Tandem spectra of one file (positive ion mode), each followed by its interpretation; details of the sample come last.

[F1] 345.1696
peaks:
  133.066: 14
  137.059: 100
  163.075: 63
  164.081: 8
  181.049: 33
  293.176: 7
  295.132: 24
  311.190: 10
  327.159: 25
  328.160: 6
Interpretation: The ion is C20H25O5+. A better scan would help confirm this. (p = 0.97). Elutes at 3.1 min.
Peak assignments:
m/z 137.059 C8H9O2+
m/z 163.075 C10H11O2+
m/z 181.049 C9H9O4+
m/z 295.132 C19H19O3+ loss of CH6O2
m/z 327.159 C20H23O4+ loss of H2O

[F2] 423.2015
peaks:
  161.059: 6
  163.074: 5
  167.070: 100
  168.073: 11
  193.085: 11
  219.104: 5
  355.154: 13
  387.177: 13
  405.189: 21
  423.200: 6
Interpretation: Tentatively 5,5'-Dimethoxysecoisolariciresinol, COc1cc(CC(CO)C(CO)Cc2cc(OC)c(O)c(OC)c2)cc(OC)c1O (C22H30O8, [M+H]+). Class: Dibenzylbutane lignans. (p = 0.58). Elutes at 3.1 min.
Ranked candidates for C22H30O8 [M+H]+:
5,5'-Dimethoxysecoisolariciresinol, COc1cc(CC(CO)C(CO)Cc2cc(OC)c(O)c(OC)c2)cc(OC)c1O: 0.58
something else: 0.42
Peak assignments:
m/z 161.059 C10H9O2+
m/z 163.074 C10H11O2+
m/z 167.070 C9H11O3+
m/z 193.085 C11H13O3+
m/z 355.154 C21H23O5+ loss of CH8O3
m/z 405.189 C22H29O7+ loss of H2O
m/z 423.200 C22H31O8+ precursor

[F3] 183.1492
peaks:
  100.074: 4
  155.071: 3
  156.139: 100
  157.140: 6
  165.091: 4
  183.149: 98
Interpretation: The ion is C10H19N2O+. A better scan would help confirm this. (p = 0.95). Elutes at 3.3 min.
Peak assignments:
m/z 156.139 C9H18NO+ loss of HCN
m/z 183.149 C10H19N2O+ precursor

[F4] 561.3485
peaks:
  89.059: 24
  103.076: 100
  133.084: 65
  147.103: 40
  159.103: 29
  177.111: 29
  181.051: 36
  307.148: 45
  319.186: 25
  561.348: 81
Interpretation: The ion is C25H53O13+. A better scan would help confirm this. Elutes at 3.3 min.

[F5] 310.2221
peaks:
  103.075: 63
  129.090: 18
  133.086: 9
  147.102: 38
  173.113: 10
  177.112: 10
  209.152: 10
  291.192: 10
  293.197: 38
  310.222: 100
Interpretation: Small ions: 133.086 C6H13O3+, 103.075 C5H11O2+. No formula scored well. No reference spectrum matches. Elutes at 3.4 min.

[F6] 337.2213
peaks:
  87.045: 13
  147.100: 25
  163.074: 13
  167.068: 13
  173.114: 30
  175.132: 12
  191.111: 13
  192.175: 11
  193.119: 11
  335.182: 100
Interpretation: Tentative composition C16H33O7+. Another ion of the same compound would help confirm this. Elutes at 3.5 min.

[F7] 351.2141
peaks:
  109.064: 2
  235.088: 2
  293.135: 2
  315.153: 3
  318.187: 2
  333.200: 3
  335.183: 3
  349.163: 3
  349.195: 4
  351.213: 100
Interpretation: Tentative composition C18H32NaO5+. Another ion of the same compound would help confirm this. Elutes at 3.6 min.

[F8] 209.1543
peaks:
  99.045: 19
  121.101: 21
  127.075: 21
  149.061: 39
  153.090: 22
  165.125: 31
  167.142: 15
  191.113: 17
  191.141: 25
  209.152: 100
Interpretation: The ion is C13H21O2+. A better scan would help confirm this. Elutes at 3.6 min.

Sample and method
Species named by the depositors: Homo sapiens
MS platform: maXis
Study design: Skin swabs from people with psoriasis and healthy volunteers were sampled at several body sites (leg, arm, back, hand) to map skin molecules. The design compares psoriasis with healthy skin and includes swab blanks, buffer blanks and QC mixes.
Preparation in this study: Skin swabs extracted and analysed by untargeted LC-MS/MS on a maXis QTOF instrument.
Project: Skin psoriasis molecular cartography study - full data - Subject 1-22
Tags: Skin, Psoriasis
